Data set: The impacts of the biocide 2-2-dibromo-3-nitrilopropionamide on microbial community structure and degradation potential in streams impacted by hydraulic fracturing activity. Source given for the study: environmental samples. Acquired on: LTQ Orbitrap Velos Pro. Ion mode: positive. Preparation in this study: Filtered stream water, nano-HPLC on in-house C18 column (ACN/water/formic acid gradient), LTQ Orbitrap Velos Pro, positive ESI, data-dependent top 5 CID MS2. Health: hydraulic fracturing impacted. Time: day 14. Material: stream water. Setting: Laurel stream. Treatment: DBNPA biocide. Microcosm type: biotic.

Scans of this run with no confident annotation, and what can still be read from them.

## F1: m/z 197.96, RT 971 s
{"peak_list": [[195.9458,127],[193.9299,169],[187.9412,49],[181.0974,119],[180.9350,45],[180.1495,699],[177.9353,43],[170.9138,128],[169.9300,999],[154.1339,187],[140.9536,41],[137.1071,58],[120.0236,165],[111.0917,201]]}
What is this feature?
Likely inorganic or metal-containing ion.

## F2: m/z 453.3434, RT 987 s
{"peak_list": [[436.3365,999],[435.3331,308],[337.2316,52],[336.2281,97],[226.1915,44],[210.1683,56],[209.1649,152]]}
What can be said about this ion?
Unassigned.

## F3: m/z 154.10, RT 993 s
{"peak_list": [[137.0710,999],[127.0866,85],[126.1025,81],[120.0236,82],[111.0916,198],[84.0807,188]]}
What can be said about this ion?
Unassigned.

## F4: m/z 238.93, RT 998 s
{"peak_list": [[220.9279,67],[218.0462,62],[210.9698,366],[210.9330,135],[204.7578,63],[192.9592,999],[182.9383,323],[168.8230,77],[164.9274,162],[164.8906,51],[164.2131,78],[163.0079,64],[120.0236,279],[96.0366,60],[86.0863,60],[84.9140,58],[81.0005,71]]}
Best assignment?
Likely inorganic or metal-containing ion.

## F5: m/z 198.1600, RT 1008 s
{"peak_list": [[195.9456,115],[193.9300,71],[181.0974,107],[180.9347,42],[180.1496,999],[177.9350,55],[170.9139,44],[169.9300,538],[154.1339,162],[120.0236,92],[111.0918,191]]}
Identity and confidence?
Low-mass fragments fit 111.0918 C6H11N2+.

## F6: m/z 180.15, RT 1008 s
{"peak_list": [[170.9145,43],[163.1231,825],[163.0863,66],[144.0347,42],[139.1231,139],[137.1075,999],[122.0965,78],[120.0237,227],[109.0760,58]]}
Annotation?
Low-mass fragments fit 163.1231 C10H15N2+, 139.1231 C8H15N2+, 137.1075 C8H13N2+, 122.0965 C8H12N+, 109.0760 C6H9N2+.

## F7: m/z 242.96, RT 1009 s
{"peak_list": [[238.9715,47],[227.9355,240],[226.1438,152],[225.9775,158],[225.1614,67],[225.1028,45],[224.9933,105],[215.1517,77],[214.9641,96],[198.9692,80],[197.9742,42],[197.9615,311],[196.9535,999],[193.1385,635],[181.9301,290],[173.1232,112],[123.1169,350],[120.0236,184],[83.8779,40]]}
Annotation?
Reads as iron adduct ion (FeC7H7O6+).

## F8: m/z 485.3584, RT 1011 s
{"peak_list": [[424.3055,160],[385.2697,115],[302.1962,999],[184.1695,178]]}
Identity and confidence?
Unassigned.

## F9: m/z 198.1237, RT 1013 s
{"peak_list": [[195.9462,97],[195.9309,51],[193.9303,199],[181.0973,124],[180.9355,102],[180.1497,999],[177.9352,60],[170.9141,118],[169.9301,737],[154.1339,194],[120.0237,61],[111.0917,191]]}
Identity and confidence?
Low-mass fragments fit 111.0917 C6H11N2+.

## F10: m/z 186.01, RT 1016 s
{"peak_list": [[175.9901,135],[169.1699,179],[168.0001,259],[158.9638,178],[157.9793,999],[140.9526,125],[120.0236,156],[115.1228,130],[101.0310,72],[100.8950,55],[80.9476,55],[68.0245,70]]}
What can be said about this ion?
Unassigned.

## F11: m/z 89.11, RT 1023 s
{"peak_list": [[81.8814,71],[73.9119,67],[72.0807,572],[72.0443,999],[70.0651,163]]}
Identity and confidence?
Unassigned.

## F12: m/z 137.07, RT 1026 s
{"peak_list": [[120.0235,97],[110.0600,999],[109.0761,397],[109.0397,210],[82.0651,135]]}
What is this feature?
Low-mass fragments fit 109.0761 C6H9N2+, 109.0397 C5H5N2O+, 82.0651 C5H8N+.

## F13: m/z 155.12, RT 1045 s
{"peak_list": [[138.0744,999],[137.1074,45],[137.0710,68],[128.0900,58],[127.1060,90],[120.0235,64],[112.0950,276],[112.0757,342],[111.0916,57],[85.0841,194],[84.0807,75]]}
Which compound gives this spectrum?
Unassigned.

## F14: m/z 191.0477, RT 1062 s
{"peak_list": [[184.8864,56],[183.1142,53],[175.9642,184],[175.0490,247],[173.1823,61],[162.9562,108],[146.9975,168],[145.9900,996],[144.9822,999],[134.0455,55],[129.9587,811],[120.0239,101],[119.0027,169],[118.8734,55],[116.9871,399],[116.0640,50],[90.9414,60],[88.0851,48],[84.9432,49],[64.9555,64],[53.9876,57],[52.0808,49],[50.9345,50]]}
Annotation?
Likely metal adduct ion.

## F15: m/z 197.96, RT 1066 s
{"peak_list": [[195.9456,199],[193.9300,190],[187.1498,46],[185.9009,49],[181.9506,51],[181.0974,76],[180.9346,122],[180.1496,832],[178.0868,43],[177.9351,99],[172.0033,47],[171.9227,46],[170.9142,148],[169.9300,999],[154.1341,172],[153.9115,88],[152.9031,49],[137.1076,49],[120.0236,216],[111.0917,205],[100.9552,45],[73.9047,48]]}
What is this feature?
Likely inorganic or metal-containing ion.
